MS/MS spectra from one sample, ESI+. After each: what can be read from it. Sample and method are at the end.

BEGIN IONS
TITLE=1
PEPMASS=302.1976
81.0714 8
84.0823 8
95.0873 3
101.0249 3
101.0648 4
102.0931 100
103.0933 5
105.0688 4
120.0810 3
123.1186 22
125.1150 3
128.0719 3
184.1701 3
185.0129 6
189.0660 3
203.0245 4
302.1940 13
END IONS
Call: Tentatively CC1(C)CC(OC(=O)CCC(=O)O)CC(C)(C)N1CCO (C15H27NO5, [M+H]+). Estimated probability 0.64. Retention 0.9 min.
Fragment ions: 81.0714 C6H9+; 84.0823 C5H10N+; 102.0931 C5H12NO+; 123.1186 C9H15+
Structure candidates for C15H27NO5 [M+H]+, most likely first: CC1(C)CC(OC(=O)CCC(=O)O)CC(C)(C)N1CCO 0.64; CC1(C)CC(O)CC(C)(C)N1CCOC(=O)CCC(=O)O 0.05; CCON1C(C)(C)CC(OC(=O)CCC(=O)O)CC1(C)C 0.04; CC(O)N1C(C)(C)CC(OC(=O)CCC(=O)O)CC1(C)C 0.03; other 0.24

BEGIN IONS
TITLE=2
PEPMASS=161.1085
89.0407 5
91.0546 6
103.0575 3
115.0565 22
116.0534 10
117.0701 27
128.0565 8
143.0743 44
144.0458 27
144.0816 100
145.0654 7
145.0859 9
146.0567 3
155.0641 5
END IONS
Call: [M+H]+ of C10H12N2, probably Tryptamine, NCCc1c[nH]c2ccccc12. Estimated probability 0.81. Retention 1.5 min.
Fragment ions: 89.0407 C7H5+ (C3H8N2 lost); 91.0546 C7H7+ (C3H6N2 lost); 115.0565 C9H7+ (CH6N2 lost); 117.0701 C9H9+ (CH4N2 lost); 144.0816 C10H10N+ (NH3 lost)
Structure candidates for C10H12N2 [M+H]+, most likely first: Tryptamine, NCCc1c[nH]c2ccccc12 0.81; other 0.19

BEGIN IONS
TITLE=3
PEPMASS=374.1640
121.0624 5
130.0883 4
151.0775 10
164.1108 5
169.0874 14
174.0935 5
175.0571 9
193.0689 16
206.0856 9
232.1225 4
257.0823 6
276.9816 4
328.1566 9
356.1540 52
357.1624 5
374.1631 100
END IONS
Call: Best ion formula, uncertain: C17H28NO6S+. This scan alone may not settle the call. Estimated probability 0.78. Retention 2.4 min.
Fragment ions: 130.0883 C6H12NO2+; 151.0775 C9H11O2+; 164.1108 C7H18NOS+; 169.0874 C9H13O3+; 174.0935 C11H12NO+; 193.0689 C11H13OS+; 206.0856 C8H16NO3S+; 328.1566 C16H26NO4S+ (CH2O2 lost); 356.1540 C17H26NO5S+ (H2O lost); 374.1631 C17H28NO6S+ precursor

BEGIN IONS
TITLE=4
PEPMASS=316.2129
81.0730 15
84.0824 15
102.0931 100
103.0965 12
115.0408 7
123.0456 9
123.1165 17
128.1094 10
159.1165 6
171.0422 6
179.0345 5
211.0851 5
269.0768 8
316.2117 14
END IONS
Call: C16H30NO5+; most likely C16H29NO5 as [M+H]+. No structure assigned. Estimated probability 0.89. Retention 2.6 min.
Fragment ions: 84.0824 C5H10N+; 102.0931 C5H12NO+; 115.0408 C5H7O3+; 123.1165 C9H15+; 128.1094 C7H14NO+; 159.1165 C12H15+; 316.2117 C16H30NO5+ precursor
Structure candidates for C16H29NO5 [M+H]+, most likely first: COC(=O)CCC(=O)OCCN1C(C)(C)CC(O)CC1(C)C 0.11; CC1(C)CC(OC(=O)CCCC(=O)O)CC(C)(C)N1CCO (in silico) 0.03; COC(=O)CCC(=O)OC1CC(C)(C)N(CCO)C(C)(C)C1 (in silico) 0.03; other 0.83

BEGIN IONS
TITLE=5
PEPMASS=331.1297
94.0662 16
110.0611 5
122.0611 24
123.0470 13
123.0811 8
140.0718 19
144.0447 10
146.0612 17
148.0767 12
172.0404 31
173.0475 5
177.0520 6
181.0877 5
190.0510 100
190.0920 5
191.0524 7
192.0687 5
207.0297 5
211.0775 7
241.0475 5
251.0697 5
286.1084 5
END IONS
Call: Best ion formula, uncertain: C17H19N2O5+. Estimated probability 0.51. Retention 2.7 min.
Fragment ions: 94.0662 C6H8N+; 110.0611 C6H8NO+; 122.0611 C7H8NO+; 123.0811 C8H11O+; 140.0718 C7H10NO2+; 144.0447 C9H6NO+; 146.0612 C9H8NO+; 148.0767 C9H10NO+; 172.0404 C10H6NO2+; 173.0475 C7H9O5+; 177.0520 C5H9N2O5+; 181.0877 C10H13O3+; 190.0510 C10H8NO3+; 192.0687 C10H10NO3+; 207.0297 C10H7O5+; 211.0775 C14H11O2+; 286.1084 C16H16NO4+ (CH3NO lost)

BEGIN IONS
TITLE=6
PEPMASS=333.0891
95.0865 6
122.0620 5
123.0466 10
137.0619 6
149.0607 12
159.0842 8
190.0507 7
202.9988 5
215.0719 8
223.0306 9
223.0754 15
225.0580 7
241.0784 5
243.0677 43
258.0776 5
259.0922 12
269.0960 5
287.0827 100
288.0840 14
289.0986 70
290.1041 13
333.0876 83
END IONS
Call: C19H13N2O4+; most likely C19H12N2O4 as [M+H]+. No structure assigned. Estimated probability 0.81. Retention 3.0 min.
Fragment ions: 190.0507 C10H8NO3+; 225.0580 C14H9O3+; 241.0784 C17H9N2+ (C2H4O4 lost); 287.0827 C18H11N2O2+ (CH2O2 lost); 289.0986 C18H13N2O2+ (CO2 lost); 333.0876 C19H13N2O4+ precursor
Structure candidates for C19H12N2O4 [M+H]+, most likely first: O=C(O)C1=C2C(O)=Nc3cccc(c32)C2(C1)C(O)=Nc1ccccc12 0.13; O=C(O)c1c2[nH]c3ccc(O)cc3c2cc2[nH]c3ccc(O)cc3c12 0.07; other 0.80

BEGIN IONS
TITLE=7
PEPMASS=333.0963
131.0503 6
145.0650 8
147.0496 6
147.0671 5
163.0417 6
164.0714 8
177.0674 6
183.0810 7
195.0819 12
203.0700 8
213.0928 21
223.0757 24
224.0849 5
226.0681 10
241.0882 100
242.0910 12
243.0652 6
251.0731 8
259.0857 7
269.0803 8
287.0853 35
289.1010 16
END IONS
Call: Best ion formula, uncertain: C17H17O7+. This scan alone may not settle the call. Estimated probability 0.78. Retention 3.0 min.
Fragment ions: 131.0503 C9H7O+; 145.0650 C10H9O+; 147.0671 C6H11O4+; 163.0417 C9H7O3+; 183.0810 C13H11O+; 195.0819 C14H11O+; 203.0700 C12H11O3+; 213.0928 C14H13O2+; 223.0757 C15H11O2+; 241.0882 C15H13O3+ (C2H4O4 lost); 243.0652 C14H11O4+ (C3H6O3 lost); 251.0731 C16H11O3+ (CH6O4 lost); 269.0803 C16H13O4+ (CH2O2 + H2O lost)

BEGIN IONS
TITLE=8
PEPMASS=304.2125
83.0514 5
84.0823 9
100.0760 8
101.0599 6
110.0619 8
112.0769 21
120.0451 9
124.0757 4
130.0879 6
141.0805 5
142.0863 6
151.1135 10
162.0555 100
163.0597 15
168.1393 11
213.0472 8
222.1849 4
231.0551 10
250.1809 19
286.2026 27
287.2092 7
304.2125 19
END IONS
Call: C15H30NO5+; most likely C15H29NO5 as [M+H]+. No structure assigned. Retention 3.1 min.

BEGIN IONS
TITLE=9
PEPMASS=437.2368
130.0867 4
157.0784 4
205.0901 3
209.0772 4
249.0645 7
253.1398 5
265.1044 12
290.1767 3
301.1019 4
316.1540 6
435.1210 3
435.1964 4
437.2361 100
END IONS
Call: Ion formula C18H38NaO10+; adduct and structure open. This ion alone may not settle the call. Retention 3.1 min.

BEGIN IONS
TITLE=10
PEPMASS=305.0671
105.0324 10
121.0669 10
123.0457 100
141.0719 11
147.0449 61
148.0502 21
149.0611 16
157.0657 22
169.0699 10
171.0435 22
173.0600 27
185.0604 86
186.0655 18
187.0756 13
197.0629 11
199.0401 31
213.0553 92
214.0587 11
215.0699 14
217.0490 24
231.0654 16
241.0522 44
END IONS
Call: C15H13O7+; most likely C15H12O7 as [M+H]+. No structure assigned. Estimated probability 0.85. Retention 3.3 min.
Fragment ions: 121.0669 C8H9O+; 141.0719 C11H9+; 147.0449 C9H7O2+; 149.0611 C9H9O2+; 157.0657 C11H9O+; 171.0435 C11H7O2+; 173.0600 C11H9O2+; 185.0604 C12H9O2+; 187.0756 C12H11O2+; 197.0629 C13H9O2+; 199.0401 C12H7O3+; 213.0553 C13H9O3+ (C2H4O4 lost); 215.0699 C13H11O3+ (C2H2O4 lost); 217.0490 C12H9O4+ (C3H4O3 lost); 231.0654 C13H11O4+ (C2H2O3 lost); 241.0522 C14H9O4+ (CH2O2 + H2O lost)
Structure candidates for C15H12O7 [M+H]+, most likely first: Pratenol B, O=C(O)C=C(C(=O)CC(=O)O)C1=Cc2ccc(O)cc2OC1 0.10; other 0.90

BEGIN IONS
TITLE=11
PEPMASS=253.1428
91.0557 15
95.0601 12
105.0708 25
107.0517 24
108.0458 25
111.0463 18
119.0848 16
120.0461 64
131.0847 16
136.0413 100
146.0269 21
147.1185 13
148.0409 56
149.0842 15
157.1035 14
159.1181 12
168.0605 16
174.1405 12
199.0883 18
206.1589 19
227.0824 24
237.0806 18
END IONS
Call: Best ion formula, uncertain: C14H21O4+. This spectrum alone may not be enough to confirm it. Some main peaks are unassigned, so the spectrum may be mixed. Retention 3.4 min.

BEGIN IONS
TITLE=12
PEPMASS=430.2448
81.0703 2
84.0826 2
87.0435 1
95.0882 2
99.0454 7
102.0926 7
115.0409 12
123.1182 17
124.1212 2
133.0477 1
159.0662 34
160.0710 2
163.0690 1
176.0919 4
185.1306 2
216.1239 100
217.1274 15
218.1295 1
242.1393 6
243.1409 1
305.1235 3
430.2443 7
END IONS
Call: [M+H]+ of C21H35NO8, probably COC(=O)CCC(=O)OCCN1C(C)(C)CC(OC(=O)CCC(=O)OC)CC1(C)C. Estimated probability 0.78. Retention 3.5 min.
Fragment ions: 99.0454 C5H7O2+; 102.0926 C5H12NO+; 115.0409 C5H7O3+; 123.1182 C9H15+; 159.0662 C7H11O4+; 176.0919 C7H14NO4+; 216.1239 C10H18NO4+; 242.1393 C12H20NO4+; 430.2443 C21H36NO8+ precursor
Structure candidates for C21H35NO8 [M+H]+, most likely first: COC(=O)CCC(=O)OCCN1C(C)(C)CC(OC(=O)CCC(=O)OC)CC1(C)C 0.78; other 0.22

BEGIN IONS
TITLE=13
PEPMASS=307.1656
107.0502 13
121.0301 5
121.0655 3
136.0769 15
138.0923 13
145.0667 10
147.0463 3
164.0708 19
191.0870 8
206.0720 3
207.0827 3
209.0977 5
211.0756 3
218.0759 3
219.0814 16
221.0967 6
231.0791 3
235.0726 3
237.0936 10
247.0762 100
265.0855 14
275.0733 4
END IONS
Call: Ion formula C16H23N2O4+; adduct and structure open. This scan alone may not settle the call. Some main peaks are unassigned, so the spectrum may be mixed. Retention 3.5 min.

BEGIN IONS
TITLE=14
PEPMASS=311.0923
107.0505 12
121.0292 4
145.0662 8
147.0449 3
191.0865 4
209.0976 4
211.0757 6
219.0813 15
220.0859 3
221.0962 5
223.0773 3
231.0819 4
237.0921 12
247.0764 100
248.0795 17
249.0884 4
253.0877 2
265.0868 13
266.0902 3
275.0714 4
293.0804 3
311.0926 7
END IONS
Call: C18H15O5+; most likely C18H14O5 as [M+H]+. No structure assigned. Estimated probability 0.88. Retention 3.5 min.
Fragment ions: 107.0505 C7H7O+; 145.0662 C10H9O+; 191.0865 C15H11+; 211.0757 C14H11O2+; 219.0813 C16H11O+ (C2H4O4 lost); 221.0962 C16H13O+ (C2H2O4 lost); 237.0921 C16H13O2+ (C2H2O3 lost); 247.0764 C17H11O2+ (CH2O2 + H2O lost); 265.0868 C17H13O3+ (CH2O2 lost); 275.0714 C18H11O3+ (2 H2O lost); 311.0926 C18H15O5+ precursor

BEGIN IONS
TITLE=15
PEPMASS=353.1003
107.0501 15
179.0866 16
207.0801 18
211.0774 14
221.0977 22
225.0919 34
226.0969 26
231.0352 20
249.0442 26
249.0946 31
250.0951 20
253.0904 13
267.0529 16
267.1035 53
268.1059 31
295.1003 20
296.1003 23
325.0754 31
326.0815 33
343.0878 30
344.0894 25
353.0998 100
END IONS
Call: C18H18NaO6+; most likely C18H18O6 as [M+Na]+. No structure assigned. Retention 3.7 min.

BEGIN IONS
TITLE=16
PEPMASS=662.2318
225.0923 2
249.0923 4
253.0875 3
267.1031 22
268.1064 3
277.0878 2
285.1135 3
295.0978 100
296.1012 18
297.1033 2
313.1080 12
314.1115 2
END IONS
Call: Tentative formulas, best first: C28H40NO17+, score 0.46. Retention 3.7 min.

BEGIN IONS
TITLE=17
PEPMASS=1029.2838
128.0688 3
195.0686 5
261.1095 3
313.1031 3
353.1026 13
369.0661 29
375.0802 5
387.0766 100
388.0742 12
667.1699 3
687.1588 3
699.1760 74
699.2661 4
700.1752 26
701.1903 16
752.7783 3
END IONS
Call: C46H54NaO25+; most likely C46H54O25 as [M+Na]+. No structure assigned. This ion alone may not settle the call. Estimated probability 0.71. Retention 3.8 min.
Fragment ions: 195.0686 C10H11O4+

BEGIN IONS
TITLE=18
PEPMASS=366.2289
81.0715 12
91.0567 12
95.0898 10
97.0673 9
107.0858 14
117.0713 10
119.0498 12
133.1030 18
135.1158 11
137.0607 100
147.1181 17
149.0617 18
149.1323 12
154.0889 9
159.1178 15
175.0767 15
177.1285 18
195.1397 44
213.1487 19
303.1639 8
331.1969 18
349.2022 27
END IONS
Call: C20H32NO5+; most likely C20H28O5 as [M+NH4]+. No structure assigned. Estimated probability 0.77. Retention 3.9 min.
Fragment ions: 81.0715 C6H9+; 91.0567 C7H7+; 107.0858 C8H11+; 117.0713 C9H9+; 119.0498 C8H7O+; 133.1030 C10H13+; 137.0607 C8H9O2+; 147.1181 C11H15+; 149.0617 C9H9O2+; 149.1323 C11H17+; 154.0889 C8H12NO2+; 159.1178 C12H15+; 175.0767 C11H11O2+; 177.1285 C12H17O+; 195.1397 C12H19O2+; 213.1487 C12H21O3+; 303.1639 C18H23O4+ (C2H9NO lost); 349.2022 C20H29O5+ (NH3 lost)

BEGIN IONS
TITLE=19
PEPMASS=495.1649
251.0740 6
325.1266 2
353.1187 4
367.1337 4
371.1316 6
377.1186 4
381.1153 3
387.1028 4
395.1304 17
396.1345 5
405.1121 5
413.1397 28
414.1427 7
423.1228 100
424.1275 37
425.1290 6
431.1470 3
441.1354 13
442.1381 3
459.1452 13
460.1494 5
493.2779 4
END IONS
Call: Best ion formula, uncertain: C27H27O9+. Estimated probability 0.52. Retention 3.9 min.
Fragment ions: 251.0740 C16H11O3+; 371.1316 C24H19O4+; 395.1304 C26H19O4+; 405.1121 C27H17O4+ (H10O5 lost); 413.1397 C26H21O5+ (CH6O4 lost); 423.1228 C27H19O5+ (H8O4 lost); 441.1354 C27H21O6+ (3 H2O lost); 459.1452 C27H23O7+ (2 H2O lost)

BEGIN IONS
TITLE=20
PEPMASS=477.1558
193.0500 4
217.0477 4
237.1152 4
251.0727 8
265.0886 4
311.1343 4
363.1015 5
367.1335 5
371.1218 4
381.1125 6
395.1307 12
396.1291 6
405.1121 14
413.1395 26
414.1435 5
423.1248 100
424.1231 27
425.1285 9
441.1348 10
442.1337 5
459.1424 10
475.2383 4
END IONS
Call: C27H25O8+; most likely C27H24O8 as [M+H]+. No structure assigned. Estimated probability 0.86. Retention 3.9 min.
Fragment ions: 251.0727 C16H11O3+; 363.1015 C25H15O3+; 367.1335 C25H19O3+; 381.1125 C25H17O4+ (C2H8O4 lost); 395.1307 C26H19O4+ (CH6O4 lost); 405.1121 C27H17O4+ (H8O4 lost); 413.1395 C26H21O5+ (CH2O2 + H2O lost); 423.1248 C27H19O5+ (3 H2O lost); 441.1348 C27H21O6+ (2 H2O lost); 459.1424 C27H23O7+ (H2O lost)

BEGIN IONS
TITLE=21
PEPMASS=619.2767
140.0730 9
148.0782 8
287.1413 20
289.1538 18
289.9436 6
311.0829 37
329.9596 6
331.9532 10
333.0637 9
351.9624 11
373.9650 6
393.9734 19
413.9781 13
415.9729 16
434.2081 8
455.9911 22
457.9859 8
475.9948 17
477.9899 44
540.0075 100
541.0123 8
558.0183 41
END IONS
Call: Ion formula C33H39N4O8+; adduct and structure open. This scan alone may not settle the call. Some main peaks are unassigned, so the spectrum may be mixed. Retention 3.9 min.

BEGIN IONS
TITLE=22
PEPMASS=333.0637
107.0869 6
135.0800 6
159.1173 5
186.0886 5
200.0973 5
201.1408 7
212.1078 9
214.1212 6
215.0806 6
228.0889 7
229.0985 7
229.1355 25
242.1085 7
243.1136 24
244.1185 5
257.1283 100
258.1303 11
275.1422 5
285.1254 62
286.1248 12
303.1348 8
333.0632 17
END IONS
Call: Ion formula C12H14N4NaO4S+; adduct and structure open. This ion alone may not settle the call. Some main peaks are unassigned, so the spectrum may be mixed. Retention 3.9 min.

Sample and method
Sample origin: Ceratotherium simum simum
MS platform: maXis
Study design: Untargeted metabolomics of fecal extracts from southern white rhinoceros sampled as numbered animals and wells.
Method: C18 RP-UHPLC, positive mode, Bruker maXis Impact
Material: feces
Extract: methanol
Title: SD Zoo - TheWilds - Maxis
Tags: Rhino, fecal
